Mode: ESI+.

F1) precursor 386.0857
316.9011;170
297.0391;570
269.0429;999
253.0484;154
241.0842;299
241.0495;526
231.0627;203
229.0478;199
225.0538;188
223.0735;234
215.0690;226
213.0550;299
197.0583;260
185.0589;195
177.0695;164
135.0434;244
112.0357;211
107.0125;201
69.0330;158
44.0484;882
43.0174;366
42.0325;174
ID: Likely metal adduct ion. Confidence 0.67. Elutes at 89 s.

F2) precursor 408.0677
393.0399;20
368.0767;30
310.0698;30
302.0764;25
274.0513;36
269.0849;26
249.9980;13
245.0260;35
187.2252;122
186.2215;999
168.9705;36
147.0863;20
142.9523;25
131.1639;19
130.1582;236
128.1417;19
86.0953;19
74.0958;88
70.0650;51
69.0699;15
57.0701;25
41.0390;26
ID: Best ion formula, uncertain: C19H15NNaO8+. Another ion of the same compound would help confirm this. Much of the strong signal is not assigned to this ion. Elutes at 90 s.

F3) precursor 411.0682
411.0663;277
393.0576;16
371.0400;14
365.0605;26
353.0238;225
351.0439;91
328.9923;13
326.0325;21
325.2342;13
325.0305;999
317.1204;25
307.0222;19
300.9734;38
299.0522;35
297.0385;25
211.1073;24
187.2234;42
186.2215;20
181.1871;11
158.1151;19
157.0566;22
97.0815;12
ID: C19H16NaO9+; most likely C19H16O9 as [M+Na]+. No structure assigned. Another ion of the same compound would help confirm this. Confidence 0.88. Elutes at 90 s.
Peak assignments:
  411.0663 C19H16NaO9+ precursor
  353.0238 C16H10NaO8+
  351.0439 C17H12NaO7+

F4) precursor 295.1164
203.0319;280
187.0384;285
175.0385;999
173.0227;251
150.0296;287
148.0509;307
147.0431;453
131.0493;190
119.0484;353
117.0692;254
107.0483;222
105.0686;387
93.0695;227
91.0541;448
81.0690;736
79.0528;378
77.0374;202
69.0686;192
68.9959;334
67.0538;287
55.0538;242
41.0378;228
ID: Best ion formula, uncertain: C15H19O6+. This scan alone may not settle the call. Confidence 0.78. Elutes at 91 s.
Peak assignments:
  175.0385 C10H7O3+
  147.0431 C9H7O2+
  131.0493 C9H7O+
  119.0484 C8H7O+
  117.0692 C9H9+
  107.0483 C7H7O+
  105.0686 C8H9+
  93.0695 C7H9+
  91.0541 C7H7+
  81.0690 C6H9+
  79.0528 C6H7+
  77.0374 C6H5+
  69.0686 C5H9+
  68.9959 C3HO2+
  67.0538 C5H7+
  55.0538 C4H7+
  41.0378 C3H5+

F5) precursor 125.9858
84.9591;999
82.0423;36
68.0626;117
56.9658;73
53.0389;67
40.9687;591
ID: Likely inorganic or metal-containing ion. Confidence 0.80. Elutes at 91 s.

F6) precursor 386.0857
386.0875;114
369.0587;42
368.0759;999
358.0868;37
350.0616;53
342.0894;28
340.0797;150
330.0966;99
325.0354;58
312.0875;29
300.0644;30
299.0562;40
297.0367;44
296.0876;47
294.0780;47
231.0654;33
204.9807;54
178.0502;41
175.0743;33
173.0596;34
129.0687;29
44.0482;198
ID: Best ion formula, uncertain: C19H16NO8+. Confidence 0.56. Elutes at 92 s.
Peak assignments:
  386.0875 C19H16NO8+ precursor
  369.0587 C19H13O8+
  368.0759 C19H14NO7+
  350.0616 C19H12NO6+
  340.0797 C18H14NO6+
  330.0966 C17H16NO6+
  325.0354 C17H9O7+
  299.0562 C16H11O6+
  297.0367 C16H9O6+
  294.0780 C17H12NO4+
  178.0502 C9H8NO3+
  44.0482 C2H6N+

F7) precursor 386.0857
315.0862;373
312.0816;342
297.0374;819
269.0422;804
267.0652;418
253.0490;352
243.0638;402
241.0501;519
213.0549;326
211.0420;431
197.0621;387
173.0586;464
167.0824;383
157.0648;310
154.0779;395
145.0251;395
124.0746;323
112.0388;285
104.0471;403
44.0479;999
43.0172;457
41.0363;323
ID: Best ion formula, uncertain: C19H16NO8+. This scan alone may not settle the call. Confidence 0.77. Elutes at 92 s.
Peak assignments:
  315.0862 C17H15O6+
  297.0374 C16H9O6+
  269.0422 C15H9O5+
  267.0652 C16H11O4+
  253.0490 C15H9O4+
  243.0638 C14H11O4+
  241.0501 C14H9O4+
  213.0549 C13H9O3+
  173.0586 C11H9O2+
  157.0648 C11H9O+
  124.0746 C7H10NO+
  112.0388 C5H6NO2+
  44.0479 C2H6N+
  43.0172 C2H3O+

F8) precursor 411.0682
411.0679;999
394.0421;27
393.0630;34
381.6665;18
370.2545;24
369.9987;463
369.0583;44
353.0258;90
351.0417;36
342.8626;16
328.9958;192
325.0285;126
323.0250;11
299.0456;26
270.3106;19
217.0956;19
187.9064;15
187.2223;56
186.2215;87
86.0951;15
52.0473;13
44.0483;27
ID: Composition C19H16NaO9+; not identified further. Another ion of the same compound would help confirm this. Elutes at 92 s.

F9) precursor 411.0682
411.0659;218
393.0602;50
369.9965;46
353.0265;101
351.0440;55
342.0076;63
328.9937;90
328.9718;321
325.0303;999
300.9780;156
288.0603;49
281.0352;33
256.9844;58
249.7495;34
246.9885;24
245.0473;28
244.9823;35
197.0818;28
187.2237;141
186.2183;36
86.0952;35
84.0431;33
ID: C19H16NaO9+; most likely C19H16O9 as [M+Na]+. No structure assigned. Another ion of the same compound would help confirm this. Confidence 0.88. Elutes at 92 s.
Peak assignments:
  411.0659 C19H16NaO9+ precursor
  393.0602 C19H14NaO8+
  351.0440 C17H12NaO7+

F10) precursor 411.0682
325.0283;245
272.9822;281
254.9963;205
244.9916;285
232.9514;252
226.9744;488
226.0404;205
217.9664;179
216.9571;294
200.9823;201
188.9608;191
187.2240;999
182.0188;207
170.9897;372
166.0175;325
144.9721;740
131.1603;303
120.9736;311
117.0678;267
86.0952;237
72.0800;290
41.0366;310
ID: Small ions: 86.0952 C5H12N+, 72.0800 C4H10N+, 41.0366 C3H5+. Commonly read as 86.0952 (leucine or isoleucine immonium), though other structures fit. Formula: undetermined. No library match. Elutes at 92 s.

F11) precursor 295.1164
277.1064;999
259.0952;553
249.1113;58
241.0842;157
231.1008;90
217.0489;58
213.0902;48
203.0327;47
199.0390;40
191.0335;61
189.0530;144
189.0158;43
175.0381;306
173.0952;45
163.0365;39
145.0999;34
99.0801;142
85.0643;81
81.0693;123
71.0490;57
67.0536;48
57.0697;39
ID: Best ion formula, uncertain: C15H19O6+. This scan alone may not settle the call. Confidence 0.79. Elutes at 93 s.
Candidates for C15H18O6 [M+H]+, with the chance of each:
  Tutin, C=C(C)C1C2OC(=O)C1C1(O)C3OC3C3(CO3)C1(C)C2O (0.25)
  other (0.75)
Peak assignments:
  277.1064 C15H17O5+
  259.0952 C15H15O4+
  249.1113 C14H17O4+
  241.0842 C15H13O3+
  231.1008 C14H15O3+
  217.0489 C12H9O4+
  213.0902 C14H13O2+
  199.0390 C12H7O3+
  191.0335 C10H7O4+
  189.0530 C11H9O3+
  175.0381 C10H7O3+
  173.0952 C12H13O+
  99.0801 C6H11O+
  85.0643 C5H9O+
  81.0693 C6H9+
  71.0490 C4H7O+
  67.0536 C5H7+

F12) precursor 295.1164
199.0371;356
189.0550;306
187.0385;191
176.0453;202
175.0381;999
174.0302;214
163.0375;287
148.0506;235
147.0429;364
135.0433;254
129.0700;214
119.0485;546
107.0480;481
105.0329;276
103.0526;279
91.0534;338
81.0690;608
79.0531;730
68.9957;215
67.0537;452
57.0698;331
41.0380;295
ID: Best ion formula, uncertain: C15H19O6+. This scan alone may not settle the call. Confidence 0.83. Elutes at 93 s.
Candidates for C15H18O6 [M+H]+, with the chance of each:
  Tutin, C=C(C)C1C2OC(=O)C1C1(O)C3OC3C3(CO3)C1(C)C2O (0.25)
  other (0.75)
Peak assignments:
  199.0371 C12H7O3+
  189.0550 C11H9O3+
  175.0381 C10H7O3+
  163.0375 C9H7O3+
  147.0429 C9H7O2+
  135.0433 C8H7O2+
  129.0700 C10H9+
  119.0485 C8H7O+
  107.0480 C7H7O+
  105.0329 C7H5O+
  103.0526 C8H7+
  91.0534 C7H7+
  81.0690 C6H9+
  79.0531 C6H7+
  68.9957 C3HO2+
  67.0537 C5H7+
  57.0698 C4H9+
  41.0380 C3H5+

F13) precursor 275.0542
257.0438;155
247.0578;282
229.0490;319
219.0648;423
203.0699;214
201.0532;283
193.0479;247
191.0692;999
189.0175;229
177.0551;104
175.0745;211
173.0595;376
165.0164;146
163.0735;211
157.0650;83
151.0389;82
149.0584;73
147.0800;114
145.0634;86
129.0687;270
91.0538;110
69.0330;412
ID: Likely metal adduct ion. Confidence 0.63. Elutes at 93 s.

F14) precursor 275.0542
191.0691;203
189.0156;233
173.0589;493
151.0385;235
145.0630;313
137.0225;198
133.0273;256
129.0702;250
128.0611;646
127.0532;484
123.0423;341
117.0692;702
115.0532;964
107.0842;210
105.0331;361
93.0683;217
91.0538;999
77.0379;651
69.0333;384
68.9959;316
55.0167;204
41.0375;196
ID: Best ion formula, uncertain: C14H11O6+. Confidence 0.74. Elutes at 93 s.
Peak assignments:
  191.0691 C11H11O3+
  173.0589 C11H9O2+
  151.0385 C8H7O3+
  145.0630 C10H9O+
  137.0225 C7H5O3+
  133.0273 C8H5O2+
  129.0702 C10H9+
  127.0532 C10H7+
  123.0423 C7H7O2+
  115.0532 C9H7+
  105.0331 C7H5O+
  91.0538 C7H7+
  77.0379 C6H5+
  69.0333 C4H5O+
  68.9959 C3HO2+
  55.0167 C3H3O+
  41.0375 C3H5+

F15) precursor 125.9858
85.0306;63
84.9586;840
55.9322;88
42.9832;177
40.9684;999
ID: Likely inorganic or metal-containing ion. This scan alone may not settle the call. Confidence 0.78. Elutes at 93 s.

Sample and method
Organism: Penicillium atrosanguineum
MS platform: 6545 Q-TOF LC/MS
Preparation in this study: Cultures grown 11 days at 25 C, extracted with methanol or diluted in acetonitrile, analysed by LC-MS on an Agilent 6545 Q-TOF.
Strain: 34669
Medium: YES
Genotype: wild type
Time: 11 days
Extract: methanol 1:1
Study: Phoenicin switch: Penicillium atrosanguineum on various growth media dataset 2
